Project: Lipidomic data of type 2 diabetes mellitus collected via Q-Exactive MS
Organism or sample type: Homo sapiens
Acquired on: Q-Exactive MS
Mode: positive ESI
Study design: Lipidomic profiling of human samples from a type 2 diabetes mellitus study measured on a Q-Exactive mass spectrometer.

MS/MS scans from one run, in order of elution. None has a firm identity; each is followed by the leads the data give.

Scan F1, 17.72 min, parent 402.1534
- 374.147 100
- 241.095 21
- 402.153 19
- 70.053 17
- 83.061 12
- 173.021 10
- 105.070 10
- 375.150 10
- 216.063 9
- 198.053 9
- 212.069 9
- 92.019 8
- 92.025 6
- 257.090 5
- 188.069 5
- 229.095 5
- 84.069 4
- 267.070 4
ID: Small ions: 105.070 C8H9+, 92.025 C4H2N3+, 83.061 C4H7N2+. No formula scored well. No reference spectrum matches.

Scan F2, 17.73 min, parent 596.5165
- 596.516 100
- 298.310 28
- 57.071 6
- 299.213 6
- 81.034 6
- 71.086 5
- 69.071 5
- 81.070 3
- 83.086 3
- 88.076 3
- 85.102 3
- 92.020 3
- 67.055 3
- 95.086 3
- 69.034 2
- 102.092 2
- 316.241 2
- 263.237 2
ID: Small ions: 102.092 C5H12NO+, 95.086 C7H11+, 88.076 C4H10NO+, 85.102 C6H13+, 83.086 C6H11+, 81.070 C6H9+, 81.034 C5H5O+, 71.086 C5H11+, 69.071 C5H9+, 69.034 C4H5O+, 67.055 C5H7+. No formula scored well. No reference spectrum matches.

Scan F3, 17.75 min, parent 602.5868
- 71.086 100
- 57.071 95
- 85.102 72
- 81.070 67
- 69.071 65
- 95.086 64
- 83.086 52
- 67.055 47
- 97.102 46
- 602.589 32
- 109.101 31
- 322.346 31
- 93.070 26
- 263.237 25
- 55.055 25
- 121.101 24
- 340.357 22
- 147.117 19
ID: Small ions: 147.117 C11H15+, 121.101 C9H13+, 109.101 C8H13+, 97.102 C7H13+, 95.086 C7H11+, 93.070 C7H9+, 85.102 C6H13+, 83.086 C6H11+, 81.070 C6H9+, 71.086 C5H11+, 69.071 C5H9+, 67.055 C5H7+. No formula scored well. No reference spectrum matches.

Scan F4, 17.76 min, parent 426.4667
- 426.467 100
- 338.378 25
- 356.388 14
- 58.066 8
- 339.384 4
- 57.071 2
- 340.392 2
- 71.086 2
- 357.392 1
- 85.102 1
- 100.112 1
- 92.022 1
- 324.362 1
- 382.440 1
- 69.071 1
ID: Ion formula C28H60NO+; adduct and structure open.

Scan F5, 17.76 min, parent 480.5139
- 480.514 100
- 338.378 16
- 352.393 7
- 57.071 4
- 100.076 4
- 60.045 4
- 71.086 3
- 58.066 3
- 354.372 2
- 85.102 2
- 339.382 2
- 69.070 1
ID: Ion formula C32H66NO+; adduct and structure open.

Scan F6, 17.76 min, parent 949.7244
- 949.724 100 "C61H98NaO6+ (precursor)"
- 100.112 31
- 67.055 14 "C5H7+"
- 81.071 13 "C6H9+"
- 83.086 12 "C6H11+"
- 95.086 11 "C7H11+"
- 91.055 10 "C7H7+"
- 93.070 9 "C7H9+"
- 92.021 9
- 79.055 8 "C6H7+"
- 109.101 7 "C8H13+"
- 69.071 6 "C5H9+"
- 121.102 5 "C9H13+"
- 107.086 5 "C8H11+"
- 645.484 5
- 105.070 5 "C8H9+"
- 119.086 5 "C9H11+"
- 135.117 2 "C10H15+"
ID: Ion formula probably C61H98NaO6+.

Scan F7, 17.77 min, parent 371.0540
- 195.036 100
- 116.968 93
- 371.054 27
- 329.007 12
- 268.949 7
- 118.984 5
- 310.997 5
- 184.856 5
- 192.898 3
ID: Likely metal adduct ion.

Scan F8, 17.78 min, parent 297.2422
- 279.231 100
- 71.086 70 "C5H11+"
- 99.081 55 "C6H11O+ (C12H22O2 lost)"
- 81.070 43 "C6H9+"
- 95.086 37 "C7H11+"
- 147.117 34 "C11H15+ (C7H18O3 lost)"
- 69.071 28 "C5H9+"
- 67.055 26 "C5H7+"
- 261.221 21
- 83.086 21 "C6H11+"
- 109.101 18 "C8H13+ (C10H20O3 lost)"
- 97.102 17 "C7H13+"
- 107.086 15 "C8H11+ (C10H22O3 lost)"
- 297.242 15 "C18H33O3+ (precursor)"
- 163.148 12 "C12H19+ (C6H14O3 lost)"
- 93.071 12 "C7H9+"
- 125.097 12 "C8H13O+ (C10H20O2 lost)"
- 165.127 11 "C11H17O+ (C7H16O2 lost)"
ID: Ion formula C18H33O3+; adduct and structure open.

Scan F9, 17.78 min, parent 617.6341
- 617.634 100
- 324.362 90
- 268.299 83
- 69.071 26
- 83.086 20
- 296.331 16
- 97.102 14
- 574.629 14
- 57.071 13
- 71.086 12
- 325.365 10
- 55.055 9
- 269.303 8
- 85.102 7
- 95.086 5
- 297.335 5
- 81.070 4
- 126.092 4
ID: Ion formula probably C41H81N2O+.

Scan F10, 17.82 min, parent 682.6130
- 367.336 100
- 369.351 84
- 385.346 49
- 159.117 43 "C12H15+"
- 147.117 38 "C11H15+"
- 95.086 36 "C7H11+"
- 81.070 32 "C6H9+"
- 161.132 29 "C12H17+"
- 109.101 28 "C8H13+"
- 105.070 25 "C8H9+"
- 133.101 25 "C10H13+"
- 135.117 22 "C10H15+"
- 83.086 19 "C6H11+"
- 121.101 16 "C9H13+"
- 107.086 16 "C8H11+"
- 69.071 15 "C5H9+"
- 175.148 14 "C13H19+"
- 119.086 14 "C9H11+"
ID: Ion formula probably C45H80NO3+.

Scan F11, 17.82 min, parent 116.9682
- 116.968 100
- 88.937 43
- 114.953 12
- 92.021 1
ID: Likely inorganic or metal-containing ion.

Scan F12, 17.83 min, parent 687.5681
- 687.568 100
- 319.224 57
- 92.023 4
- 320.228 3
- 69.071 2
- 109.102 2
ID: Ion formula probably C45H76NaO3+.

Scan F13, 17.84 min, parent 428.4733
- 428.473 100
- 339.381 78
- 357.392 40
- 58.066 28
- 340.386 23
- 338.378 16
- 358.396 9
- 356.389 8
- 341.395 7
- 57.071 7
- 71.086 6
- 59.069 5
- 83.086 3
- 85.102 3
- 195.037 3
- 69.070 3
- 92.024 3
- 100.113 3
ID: Ion formula probably C28H60NO+. The selected precursor is its M+2 isotope peak.

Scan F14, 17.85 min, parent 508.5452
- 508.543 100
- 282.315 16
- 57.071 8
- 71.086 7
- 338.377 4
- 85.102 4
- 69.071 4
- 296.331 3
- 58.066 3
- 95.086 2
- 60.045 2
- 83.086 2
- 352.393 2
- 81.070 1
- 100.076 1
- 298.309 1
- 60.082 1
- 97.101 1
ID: Small ions: 100.076 C5H10NO+, 95.086 C7H11+, 85.102 C6H13+, 83.086 C6H11+, 81.070 C6H9+, 71.086 C5H11+, 60.045 C2H6NO+. No formula scored well. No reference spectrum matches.

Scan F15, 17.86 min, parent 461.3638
- 85.102 100 "C6H13+"
- 71.086 87 "C5H11+"
- 149.023 77 "C8H5O3+"
- 57.071 65 "C4H9+"
- 92.023 20
- 99.117 12 "C7H15+"
- 141.163 4
- 167.034 4 "C8H7O4+"
- 59.061 3
- 83.086 3
- 195.036 3
ID: [M+H]+ of C29H48O4; a weak lead is CC(C)CCCCCCCCOC(=O)c1ccccc1C(=O)OCCCCCCCC(C)C or something close to it. Likely class: Benzene and substituted derivatives.
Ranked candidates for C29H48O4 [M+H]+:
  16% CC(C)CCCCCCCCOC(=O)c1ccccc1C(=O)OCCCCCCCC(C)C
  8% 1-O-decyl 2-O-undecyl benzene-1,2-dicarboxylate, CCCCCCCCCCCOC(=O)c1ccccc1C(=O)OCCCCCCCCCC
  5% CC(C)CCCCCCCCCCOC(=O)c1ccccc1C(=O)OCCCCCC(C)C
  4% 1-O-decyl 2-O-(9-methyldecyl) benzene-1,2-dicarboxylate, CCCCCCCCCCOC(=O)c1ccccc1C(=O)OCCCCCCCCC(C)C
  3% 2-O-(8-methylnonyl) 1-O-undecyl benzene-1,2-dicarboxylate, CCCCCCCCCCCOC(=O)c1ccccc1C(=O)OCCCCCCCC(C)C
  64% not listed

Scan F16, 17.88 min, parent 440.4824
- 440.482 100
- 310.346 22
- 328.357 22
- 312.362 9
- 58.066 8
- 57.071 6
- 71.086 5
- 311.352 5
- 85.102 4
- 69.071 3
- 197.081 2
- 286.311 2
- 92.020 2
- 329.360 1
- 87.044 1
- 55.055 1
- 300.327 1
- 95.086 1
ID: Ion formula C29H62NO+; adduct and structure open.

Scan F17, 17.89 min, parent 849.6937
- 849.693 100 "C53H94NaO6+ (precursor)"
- 81.070 16 "C6H9+"
- 67.055 16 "C5H7+"
- 95.086 15 "C7H11+"
- 100.112 10
- 109.102 8 "C8H13+"
- 69.071 8 "C5H9+"
- 547.471 7 "C33H64NaO4+"
- 569.453 7
- 83.086 7 "C6H11+"
- 93.070 5 "C7H9+"
- 123.117 5 "C9H15+"
- 121.101 4 "C9H13+"
- 97.102 4 "C7H13+"
- 71.086 4 "C5H11+"
- 135.117 3 "C10H15+"
- 573.487 3 "C35H66NaO4+"
- 621.483 3
ID: Ion formula probably C53H94NaO6+.

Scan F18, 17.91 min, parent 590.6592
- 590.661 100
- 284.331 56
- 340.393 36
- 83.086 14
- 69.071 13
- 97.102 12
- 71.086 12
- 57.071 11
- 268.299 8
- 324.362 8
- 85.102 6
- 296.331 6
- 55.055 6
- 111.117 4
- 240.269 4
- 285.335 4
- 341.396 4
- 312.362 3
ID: Ion formula probably C41H84N+.

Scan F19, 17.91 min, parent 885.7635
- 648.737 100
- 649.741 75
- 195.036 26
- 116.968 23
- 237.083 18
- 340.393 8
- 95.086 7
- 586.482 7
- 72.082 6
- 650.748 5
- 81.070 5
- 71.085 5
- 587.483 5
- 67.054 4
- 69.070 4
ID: Ion formula probably C55H101N2O6+. Another ion of the same compound would help confirm this.

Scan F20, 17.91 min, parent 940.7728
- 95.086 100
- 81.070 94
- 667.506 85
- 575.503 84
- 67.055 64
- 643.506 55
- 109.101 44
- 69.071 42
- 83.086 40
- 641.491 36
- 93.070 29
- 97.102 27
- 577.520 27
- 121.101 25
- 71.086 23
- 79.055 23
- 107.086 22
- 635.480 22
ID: Small ions: 121.101 C9H13+, 109.101 C8H13+, 107.086 C8H11+, 97.102 C7H13+, 95.086 C7H11+, 93.070 C7H9+, 83.086 C6H11+, 81.070 C6H9+, 79.055 C6H7+, 71.086 C5H11+, 69.071 C5H9+, 67.055 C5H7+. No formula scored well. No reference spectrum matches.

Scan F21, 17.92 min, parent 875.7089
- 875.709 100 "C55H96NaO6+ (precursor)"
- 81.070 21 "C6H9+"
- 67.055 17 "C5H7+"
- 95.086 16 "C7H11+"
- 595.471 9 "C37H64NaO4+"
- 69.071 8 "C5H9+"
- 100.112 8
- 573.487 8
- 83.086 8 "C6H11+"
- 93.070 7 "C7H9+"
- 109.101 7 "C8H13+"
- 123.117 6 "C9H15+"
- 79.055 6 "C6H7+"
- 121.101 5 "C9H13+"
- 621.485 5 "C39H66NaO4+"
- 107.086 4 "C8H11+"
- 576.497 4
- 599.504 4
ID: Ion formula probably C55H96NaO6+.

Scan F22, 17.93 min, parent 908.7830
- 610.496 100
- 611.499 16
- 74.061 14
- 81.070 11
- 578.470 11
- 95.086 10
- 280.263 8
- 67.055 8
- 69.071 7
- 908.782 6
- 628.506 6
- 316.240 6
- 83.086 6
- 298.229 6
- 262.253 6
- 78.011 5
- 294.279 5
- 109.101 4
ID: Small ions: 95.086 C7H11+, 83.086 C6H11+, 81.070 C6H9+, 74.061 C3H8NO+, 69.071 C5H9+, 67.055 C5H7+. No formula scored well. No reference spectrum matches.

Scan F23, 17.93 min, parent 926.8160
- 100.112 100
- 83.086 22 "C6H11+"
- 690.784 5
- 74.097 5
ID: Ion formula probably C59H108NO6+.

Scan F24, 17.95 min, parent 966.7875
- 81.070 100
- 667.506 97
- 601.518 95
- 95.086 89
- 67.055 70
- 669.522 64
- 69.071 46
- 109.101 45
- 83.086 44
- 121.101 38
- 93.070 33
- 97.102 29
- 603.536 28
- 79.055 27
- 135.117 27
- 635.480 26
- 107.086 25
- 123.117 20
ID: Small ions: 135.117 C10H15+, 123.117 C9H15+, 121.101 C9H13+, 109.101 C8H13+, 107.086 C8H11+, 97.102 C7H13+, 95.086 C7H11+, 93.070 C7H9+, 83.086 C6H11+, 81.070 C6H9+, 79.055 C6H7+, 69.071 C5H9+, 67.055 C5H7+. No formula scored well. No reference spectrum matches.

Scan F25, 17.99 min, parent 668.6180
- 85.065 100 "C5H9O+"
- 668.618 25 "C41H82NO5+ (precursor)"
- 295.299 24
- 75.045 14 "C3H7O2+"
- 95.086 14 "C7H11+"
- 81.070 13 "C6H9+"
- 592.604 12 "C39H78NO2+ (C2H4O3 lost)"
- 109.101 10 "C8H13+"
- 97.102 6 "C7H13+"
- 55.055 6 "C4H7+"
- 67.055 6 "C5H7+"
- 83.086 5 "C6H11+"
- 282.315 5 "C19H40N+"
- 69.071 4
- 263.272 4
ID: Ion formula probably C41H82NO5+.
